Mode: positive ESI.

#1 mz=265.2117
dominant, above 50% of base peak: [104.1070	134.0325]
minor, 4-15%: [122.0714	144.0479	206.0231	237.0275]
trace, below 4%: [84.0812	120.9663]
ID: By mass alone: 122.0714 C6H8N3+, 104.1070 C5H14NO+. Eluted at 0.3 min.

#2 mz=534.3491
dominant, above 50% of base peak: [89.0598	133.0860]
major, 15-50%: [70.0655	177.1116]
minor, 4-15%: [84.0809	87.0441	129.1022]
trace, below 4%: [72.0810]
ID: Ion C23H52NO12+, likely [M+NH4]+ of C23H48O12; structure open. Class: Organooxygen compounds. This scan alone may not settle the call. Estimated probability 0.91. Eluted at 3.0 min.
Fragment ions: 177.1116 C8H17O4+; 133.0860 C6H13O3+; 89.0598 C4H9O2+; 87.0441 C4H7O2+
Candidates for C23H48O12 [M+NH4]+, with the chance of each: CC(O)COCCOCCOCCOCCOCCOCCOCCOCCOCCOCCO, p=0.27; COCCOCCOCCOCCOCCOCCOCCOCCOCCOCCOCCO, p=0.25; OCCCOCCOCCOCCOCCOCCOCCOCCOCCOCCOCCO, p=0.10; CC(CO)OCCOCCOCCOCCOCCOCCOCCOCCOCCOCCO (in silico), p=0.03; something else, p=0.35

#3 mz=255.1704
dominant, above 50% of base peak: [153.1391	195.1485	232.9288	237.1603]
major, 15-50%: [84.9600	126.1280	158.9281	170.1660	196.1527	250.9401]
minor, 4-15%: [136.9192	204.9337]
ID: Ion formula probably C13H23N2O3+. Estimated probability 0.57. Eluted at 3.0 min.
Fragment ions: 237.1603 C13H21N2O2+ loss of H2O; 195.1485 C11H19N2O+ loss of C2H4O2; 153.1391 C9H17N2+; 126.1280 C8H16N+
Candidates for C13H22N2O3 [M+H]+, with the chance of each: CC(=O)N1CC2(C)CN(C(C)=O)CC(C)(C1)C2O, p=0.11; something else, p=0.89

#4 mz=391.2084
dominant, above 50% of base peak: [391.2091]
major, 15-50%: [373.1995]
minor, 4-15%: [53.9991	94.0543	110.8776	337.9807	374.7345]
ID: Ion C20H32NaO6+, likely [M+Na]+ of C20H32O6; structure open. Estimated probability 0.70. Eluted at 3.6 min.
Fragment ions: 391.2091 C20H32NaO6+ (precursor); 373.1995 C20H30NaO5+ loss of H2O

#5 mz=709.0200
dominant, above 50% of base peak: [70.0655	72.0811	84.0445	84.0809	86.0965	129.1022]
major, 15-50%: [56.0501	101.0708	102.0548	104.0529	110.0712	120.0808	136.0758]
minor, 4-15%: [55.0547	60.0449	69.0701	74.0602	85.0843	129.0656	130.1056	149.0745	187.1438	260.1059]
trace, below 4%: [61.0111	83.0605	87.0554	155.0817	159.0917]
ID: By mass alone: 136.0758 C8H10NO+, 129.1022 C6H13N2O+, 120.0808 C8H10N+, 110.0712 C5H8N3+, 102.0548 C4H8NO2+, 101.0708 C4H9N2O+, 86.0965 C5H12N+, 84.0809 C5H10N+, 84.0445 C4H6NO+, 74.0602 C3H8NO+, 72.0811 C4H10N+, 70.0655 C4H8N+, 60.0449 C2H6NO+, 56.0501 C3H6N+, 55.0547 C4H7+. Eluted at 3.7 min.

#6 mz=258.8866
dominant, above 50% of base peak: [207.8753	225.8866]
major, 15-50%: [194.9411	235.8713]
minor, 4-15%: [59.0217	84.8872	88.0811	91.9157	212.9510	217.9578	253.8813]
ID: Likely iron adduct ion: Fe2C4H5NO5+. Estimated probability 0.76. Eluted at 4.2 min.

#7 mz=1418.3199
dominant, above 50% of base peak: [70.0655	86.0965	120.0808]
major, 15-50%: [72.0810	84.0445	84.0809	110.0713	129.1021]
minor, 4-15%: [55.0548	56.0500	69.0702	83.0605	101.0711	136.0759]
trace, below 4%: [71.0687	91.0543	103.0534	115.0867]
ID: By mass alone: 136.0759 C8H10NO+, 129.1021 C6H13N2O+, 120.0808 C8H10N+, 110.0713 C5H8N3+, 101.0711 C4H9N2O+, 86.0965 C5H12N+, 84.0809 C5H10N+, 84.0445 C4H6NO+, 72.0810 C4H10N+, 70.0655 C4H8N+, 69.0702 C5H9+, 56.0500 C3H6N+. Eluted at 4.5 min.

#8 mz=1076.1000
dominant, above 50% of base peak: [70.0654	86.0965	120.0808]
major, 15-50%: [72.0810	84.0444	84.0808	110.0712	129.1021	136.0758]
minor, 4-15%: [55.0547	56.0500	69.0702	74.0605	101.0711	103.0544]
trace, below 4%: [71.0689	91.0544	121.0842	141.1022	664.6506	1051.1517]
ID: By mass alone: 136.0758 C8H10NO+, 129.1021 C6H13N2O+, 120.0808 C8H10N+, 110.0712 C5H8N3+, 103.0544 C8H7+, 101.0711 C4H9N2O+, 86.0965 C5H12N+, 84.0808 C5H10N+, 84.0444 C4H6NO+, 72.0810 C4H10N+, 70.0654 C4H8N+, 56.0500 C3H6N+. Eluted at 4.5 min.

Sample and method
Sample origin: Mus musculus
MS platform: Q Exactive
Preparation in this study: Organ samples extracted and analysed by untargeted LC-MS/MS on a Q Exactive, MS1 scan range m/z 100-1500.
Material: lung
Sex: female
Title: ABX 3D Mouse Plates 22-28
Repository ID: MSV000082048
